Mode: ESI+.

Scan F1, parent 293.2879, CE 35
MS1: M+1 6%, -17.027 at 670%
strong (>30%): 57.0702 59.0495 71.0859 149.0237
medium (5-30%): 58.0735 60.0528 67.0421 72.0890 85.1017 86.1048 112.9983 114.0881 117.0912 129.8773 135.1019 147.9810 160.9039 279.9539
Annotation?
Likely formula C16H34O3 ([M+NH4]+, ion C16H38NO3+). What was isolated is the M+1 isotope of that ion. Confidence 0.89. Retention time: 12.7 min.

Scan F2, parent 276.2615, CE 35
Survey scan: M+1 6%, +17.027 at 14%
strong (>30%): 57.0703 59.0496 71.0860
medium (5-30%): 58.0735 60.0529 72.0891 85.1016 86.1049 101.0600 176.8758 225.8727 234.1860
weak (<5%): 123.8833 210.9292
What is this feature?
Likely formula C16H34O3 ([M+H]+, ion C16H35O3+). What was isolated is the M+1 isotope of that ion. Confidence 0.91. Retention time: 12.8 min.

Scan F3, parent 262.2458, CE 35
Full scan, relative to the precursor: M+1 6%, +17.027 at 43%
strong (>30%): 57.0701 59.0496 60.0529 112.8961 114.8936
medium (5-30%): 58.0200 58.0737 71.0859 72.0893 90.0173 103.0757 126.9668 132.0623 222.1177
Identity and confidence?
The ion is C15H33O3+. What was isolated is the M+1 isotope of that ion. Retention time: 12.8 min.

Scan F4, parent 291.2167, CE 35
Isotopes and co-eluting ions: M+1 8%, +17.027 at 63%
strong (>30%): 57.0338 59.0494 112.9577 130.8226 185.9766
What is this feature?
Best ion formula, uncertain: C15H31O5+. Confidence 0.82. Retention time: 12.8 min.
Annotated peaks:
  57.0338 C3H5O+
  59.0494 C3H7O+

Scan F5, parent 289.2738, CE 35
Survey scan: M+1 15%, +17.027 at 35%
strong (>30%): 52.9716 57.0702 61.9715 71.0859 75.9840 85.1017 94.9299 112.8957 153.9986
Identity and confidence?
Best ion formula, uncertain: C17H37O3+. A better scan would help confirm this. Much of the strong signal is not assigned to this ion. Retention time: 12.8 min.

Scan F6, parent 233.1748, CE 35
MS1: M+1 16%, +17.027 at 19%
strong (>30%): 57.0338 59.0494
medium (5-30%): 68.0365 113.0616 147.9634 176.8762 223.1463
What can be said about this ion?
Best ion formula, uncertain: C12H25O4+. Confidence 0.88. Retention time: 12.7 min.
Annotated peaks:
  57.0338 C3H5O+
  59.0494 C3H7O+
Ranked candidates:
  CC(O)COC(C)COCC(C)OCC(C)O as [M+H-H2O]+: 4%
  Tetrapropylene glycol, CC(O)COC(C)COC(C)COC(C)CO as [M+H-H2O]+: 4%
  CC=COCC(C)OCC(C)OCC(C)O as [M+H]+: 3%
  other: 89%

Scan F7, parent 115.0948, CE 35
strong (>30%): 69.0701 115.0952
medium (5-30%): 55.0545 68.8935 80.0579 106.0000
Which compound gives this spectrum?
The ion is C6H12NO+. What was isolated is the M+1 isotope of that ion. Confidence 0.98. The spectrum may be mixed. Retention time: 12.8 min.

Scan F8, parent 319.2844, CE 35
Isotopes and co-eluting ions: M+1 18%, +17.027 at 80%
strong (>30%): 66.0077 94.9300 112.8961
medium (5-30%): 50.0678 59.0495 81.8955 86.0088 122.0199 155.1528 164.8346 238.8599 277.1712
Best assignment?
Best ion formula, uncertain: C18H39O4+. This ion alone may not settle the call. Much of the strong signal is not assigned to this ion. Retention time: 12.8 min.

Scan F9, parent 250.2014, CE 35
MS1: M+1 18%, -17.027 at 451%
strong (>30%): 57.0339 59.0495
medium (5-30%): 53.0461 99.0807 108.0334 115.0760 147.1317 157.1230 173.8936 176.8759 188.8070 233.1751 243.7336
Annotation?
Best ion formula, uncertain: C12H28NO4+. Confidence 0.67. Retention time: 12.8 min.
Annotated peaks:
  57.0339 C3H5O+
  59.0495 C3H7O+
  99.0807 C6H11O+
  115.0760 C6H11O2+
  157.1230 C9H17O2+ (loss of C3H11NO2)
  233.1751 C12H25O4+ (loss of NH3)
Ranked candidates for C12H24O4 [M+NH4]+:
  C=CCOCC(C)OCC(C)OCC(C)O: 31%
  2-[2-(2-prop-2-enoxypropoxy)propoxy]propan-1-ol, C=CCOC(C)COC(C)COC(C)CO: 5%
  other: 64%

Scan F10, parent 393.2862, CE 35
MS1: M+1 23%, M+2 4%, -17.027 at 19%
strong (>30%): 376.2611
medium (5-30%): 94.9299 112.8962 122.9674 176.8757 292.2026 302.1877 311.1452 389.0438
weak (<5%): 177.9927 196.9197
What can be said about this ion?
Tentatively CC(C)(C)C(=O)Nc1cc(NC(=O)C(C)(C)C)cc(NC(=O)C(C)(C)C)c1 (C21H33N3O3, [M+NH4]+). Likely class: Benzene and substituted derivatives. A better scan would help confirm this. Confidence 0.55. Retention time: 12.8 min.
Annotated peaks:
  292.2026 C16H26N3O2+
  376.2611 C21H34N3O3+ (loss of NH3)
Ranked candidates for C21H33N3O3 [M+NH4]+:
  CC(C)(C)C(=O)Nc1cc(NC(=O)C(C)(C)C)cc(NC(=O)C(C)(C)C)c1: 55%
  other: 45%

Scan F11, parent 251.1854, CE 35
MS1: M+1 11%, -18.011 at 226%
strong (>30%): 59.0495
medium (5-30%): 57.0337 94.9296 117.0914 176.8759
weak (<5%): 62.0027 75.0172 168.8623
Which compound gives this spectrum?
Tentatively Tetrapropylene glycol, CC(O)COC(C)COC(C)COC(C)CO (C12H26O5, [M+H]+). Likely class: Organooxygen compounds. Confidence 0.53. Retention time: 12.8 min.
Annotated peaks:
  57.0337 C3H5O+
  59.0495 C3H7O+
  117.0914 C6H13O2+
Ranked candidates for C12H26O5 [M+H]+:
  Tetrapropylene glycol, CC(O)COC(C)COC(C)COC(C)CO: 53%
  CC(O)COC(C)COCC(C)OCC(C)O: 6%
  1-[2-[2-(2-hydroxypropoxy)propoxy]propoxy]propan-2-ol, CC(O)COCC(C)OCC(C)OCC(C)O: 5%
  CC(O)COCC(C)OC(C)COCC(C)O: 5%
  3-[3-[3-(3-hydroxypropoxy)propoxy]propoxy]propan-1-ol, OCCCOCCCOCCCOCCCO: 5%
  other: 26%

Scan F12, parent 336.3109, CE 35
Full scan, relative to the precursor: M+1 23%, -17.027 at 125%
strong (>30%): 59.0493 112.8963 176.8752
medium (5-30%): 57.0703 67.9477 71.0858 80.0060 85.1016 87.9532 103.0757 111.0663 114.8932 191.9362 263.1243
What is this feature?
Best ion formula, uncertain: C18H42NO4+. Much of the strong signal is not assigned to this ion. Retention time: 12.8 min.

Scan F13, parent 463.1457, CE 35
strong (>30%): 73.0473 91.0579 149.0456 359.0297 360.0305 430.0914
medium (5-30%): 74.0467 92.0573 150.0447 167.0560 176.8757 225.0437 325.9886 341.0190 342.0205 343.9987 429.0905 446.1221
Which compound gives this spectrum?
Reads as siloxane background ion. Confidence 0.95. Retention time: 12.7 min.

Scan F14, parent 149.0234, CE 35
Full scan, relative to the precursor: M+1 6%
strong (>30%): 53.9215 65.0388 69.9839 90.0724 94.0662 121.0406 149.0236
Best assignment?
Best ion formula, uncertain: C8H5O3+. Possibly formed in the source. Much of the strong signal is not assigned to this ion. Retention time: 12.8 min.

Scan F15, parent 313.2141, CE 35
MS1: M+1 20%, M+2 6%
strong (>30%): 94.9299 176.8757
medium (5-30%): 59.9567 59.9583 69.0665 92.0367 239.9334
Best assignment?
The ion is C16H34KO3+. This ion alone may not settle the call. Much of the strong signal is not assigned to this ion. Retention time: 12.8 min.

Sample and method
Source: Vibrio cholerae
MS platform: Thermo Fusion Orbitrap
Method: hilic pos
Material: bacterial cells
Strain: N16961 background
This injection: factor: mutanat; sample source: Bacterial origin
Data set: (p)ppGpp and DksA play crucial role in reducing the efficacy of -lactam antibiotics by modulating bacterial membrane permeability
